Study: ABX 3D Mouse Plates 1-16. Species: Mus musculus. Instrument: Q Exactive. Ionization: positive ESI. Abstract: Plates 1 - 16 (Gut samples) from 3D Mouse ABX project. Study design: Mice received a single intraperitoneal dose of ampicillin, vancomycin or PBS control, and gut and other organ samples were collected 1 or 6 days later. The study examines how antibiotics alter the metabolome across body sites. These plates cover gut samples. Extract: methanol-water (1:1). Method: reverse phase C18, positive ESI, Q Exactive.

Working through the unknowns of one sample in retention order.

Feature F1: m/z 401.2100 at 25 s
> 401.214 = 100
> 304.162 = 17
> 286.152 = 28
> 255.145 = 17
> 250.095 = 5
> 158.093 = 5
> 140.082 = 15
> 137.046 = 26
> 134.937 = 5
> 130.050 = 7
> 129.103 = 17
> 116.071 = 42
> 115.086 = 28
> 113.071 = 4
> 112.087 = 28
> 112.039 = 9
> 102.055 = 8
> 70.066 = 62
Low-mass fragments fit 140.082 C6H10N3O+, 130.050 C5H8NO3+, 129.103 C6H13N2O+, 116.071 C5H10NO2+, 115.086 C5H11N2O+, 113.071 C5H9N2O+, 112.039 C5H6NO2+, 102.055 C4H8NO2+, 70.066 C4H8N+. Possible markers: 70.066 (proline immonium).

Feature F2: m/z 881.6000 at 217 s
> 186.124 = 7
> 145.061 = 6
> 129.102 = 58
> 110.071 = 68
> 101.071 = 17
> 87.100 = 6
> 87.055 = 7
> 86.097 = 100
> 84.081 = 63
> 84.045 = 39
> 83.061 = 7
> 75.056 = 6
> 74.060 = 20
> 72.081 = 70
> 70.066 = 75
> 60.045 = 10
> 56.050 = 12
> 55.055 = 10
Low-mass fragments fit 145.061 C5H9N2O3+, 129.102 C6H13N2O+, 101.071 C4H9N2O+, 87.055 C3H7N2O+, 86.097 C5H12N+, 84.081 C5H10N+, 84.045 C4H6NO+, 83.061 C4H7N2+, 75.056 C2H7N2O+, 74.060 C3H8NO+, 72.081 C4H10N+, 70.066 C4H8N+, 60.045 C2H6NO+, 56.050 C3H6N+, 55.055 C4H7+. Possible markers: 86.097 (leucine or isoleucine immonium), 84.081 (lysine or pipecolate immonium), 84.045 (glutamate or glutamine fragment).

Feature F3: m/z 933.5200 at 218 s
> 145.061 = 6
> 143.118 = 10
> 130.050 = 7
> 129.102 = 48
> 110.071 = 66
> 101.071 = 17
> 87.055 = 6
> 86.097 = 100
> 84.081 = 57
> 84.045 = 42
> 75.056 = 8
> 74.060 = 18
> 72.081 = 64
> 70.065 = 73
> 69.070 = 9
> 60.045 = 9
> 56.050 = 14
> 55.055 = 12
Low-mass fragments fit 145.061 C5H9N2O3+, 143.118 C7H15N2O+, 130.050 C5H8NO3+, 101.071 C4H9N2O+, 87.055 C3H7N2O+, 86.097 C5H12N+, 84.081 C5H10N+, 84.045 C4H6NO+, 75.056 C2H7N2O+, 74.060 C3H8NO+, 72.081 C4H10N+, 70.065 C4H8N+, 69.070 C5H9+, 60.045 C2H6NO+, 56.050 C3H6N+, 55.055 C4H7+. Possible markers: 86.097 (leucine or isoleucine immonium), 84.081 (lysine or pipecolate immonium), 84.045 (glutamate or glutamine fragment).

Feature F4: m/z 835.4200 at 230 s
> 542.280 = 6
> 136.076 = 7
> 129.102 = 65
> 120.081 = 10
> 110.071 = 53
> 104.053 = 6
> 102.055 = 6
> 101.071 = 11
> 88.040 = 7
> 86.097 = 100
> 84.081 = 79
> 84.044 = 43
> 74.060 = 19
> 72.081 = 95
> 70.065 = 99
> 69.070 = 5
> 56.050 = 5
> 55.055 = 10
Low-mass fragments fit 136.076 C8H10NO+, 129.102 C6H13N2O+, 120.081 C8H10N+, 102.055 C4H8NO2+, 101.071 C4H9N2O+, 88.040 C3H6NO2+, 86.097 C5H12N+, 84.081 C5H10N+, 84.044 C4H6NO+, 74.060 C3H8NO+, 72.081 C4H10N+, 70.065 C4H8N+, 69.070 C5H9+, 55.055 C4H7+. Possible markers: 86.097 (leucine or isoleucine immonium), 84.081 (lysine or pipecolate immonium), 84.044 (glutamate or glutamine fragment).

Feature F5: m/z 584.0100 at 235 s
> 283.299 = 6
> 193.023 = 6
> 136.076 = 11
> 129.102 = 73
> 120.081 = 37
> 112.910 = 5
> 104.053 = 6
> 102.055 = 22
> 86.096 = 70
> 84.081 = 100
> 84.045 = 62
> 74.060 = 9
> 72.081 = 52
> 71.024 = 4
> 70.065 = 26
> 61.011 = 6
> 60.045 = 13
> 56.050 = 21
Low-mass fragments fit 136.076 C8H10NO+, 120.081 C8H10N+, 102.055 C4H8NO2+, 86.096 C5H12N+, 84.081 C5H10N+, 84.045 C4H6NO+, 74.060 C3H8NO+, 72.081 C4H10N+, 70.065 C4H8N+, 60.045 C2H6NO+, 56.050 C3H6N+. Possible markers: 120.081 (phenylalanine immonium), 86.096 (leucine or isoleucine immonium), 84.081 (lysine or pipecolate immonium).

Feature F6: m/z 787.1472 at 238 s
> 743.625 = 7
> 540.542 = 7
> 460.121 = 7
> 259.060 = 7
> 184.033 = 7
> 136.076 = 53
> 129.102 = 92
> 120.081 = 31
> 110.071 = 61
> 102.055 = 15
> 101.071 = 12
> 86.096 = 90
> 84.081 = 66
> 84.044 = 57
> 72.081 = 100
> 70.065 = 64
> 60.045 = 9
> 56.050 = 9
Low-mass fragments fit 129.102 C6H13N2O+, 120.081 C8H10N+, 110.071 C5H8N3+, 102.055 C4H8NO2+, 101.071 C4H9N2O+, 86.096 C5H12N+, 84.081 C5H10N+, 84.044 C4H6NO+, 72.081 C4H10N+, 70.065 C4H8N+, 60.045 C2H6NO+, 56.050 C3H6N+. Possible markers: 120.081 (phenylalanine immonium), 110.071 (histidine immonium), 86.096 (leucine or isoleucine immonium).

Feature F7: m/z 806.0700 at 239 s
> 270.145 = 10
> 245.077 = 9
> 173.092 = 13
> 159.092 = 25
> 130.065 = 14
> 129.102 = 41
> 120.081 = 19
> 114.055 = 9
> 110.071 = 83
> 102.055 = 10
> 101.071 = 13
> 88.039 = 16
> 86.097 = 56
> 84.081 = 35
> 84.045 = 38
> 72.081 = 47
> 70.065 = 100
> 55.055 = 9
Low-mass fragments fit 173.092 C7H13N2O3+, 159.092 C10H11N2+, 130.065 C9H8N+, 120.081 C8H10N+, 114.055 C5H8NO2+, 110.071 C5H8N3+, 102.055 C4H8NO2+, 101.071 C4H9N2O+, 88.039 C3H6NO2+, 86.097 C5H12N+, 84.081 C5H10N+, 84.045 C4H6NO+, 72.081 C4H10N+, 70.065 C4H8N+, 55.055 C4H7+. Possible markers: 159.092 (tryptophan immonium), 120.081 (phenylalanine immonium), 110.071 (histidine immonium).

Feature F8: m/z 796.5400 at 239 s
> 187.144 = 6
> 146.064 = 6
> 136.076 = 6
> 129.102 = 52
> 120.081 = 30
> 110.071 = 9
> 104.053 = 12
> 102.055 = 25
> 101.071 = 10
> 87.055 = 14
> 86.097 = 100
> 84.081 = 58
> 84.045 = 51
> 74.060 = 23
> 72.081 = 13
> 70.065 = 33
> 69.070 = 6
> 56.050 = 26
Low-mass fragments fit 136.076 C8H10NO+, 120.081 C8H10N+, 102.055 C4H8NO2+, 101.071 C4H9N2O+, 87.055 C3H7N2O+, 86.097 C5H12N+, 84.081 C5H10N+, 84.045 C4H6NO+, 74.060 C3H8NO+, 72.081 C4H10N+, 70.065 C4H8N+, 69.070 C5H9+, 56.050 C3H6N+. Possible markers: 120.081 (phenylalanine immonium), 86.097 (leucine or isoleucine immonium), 84.081 (lysine or pipecolate immonium).
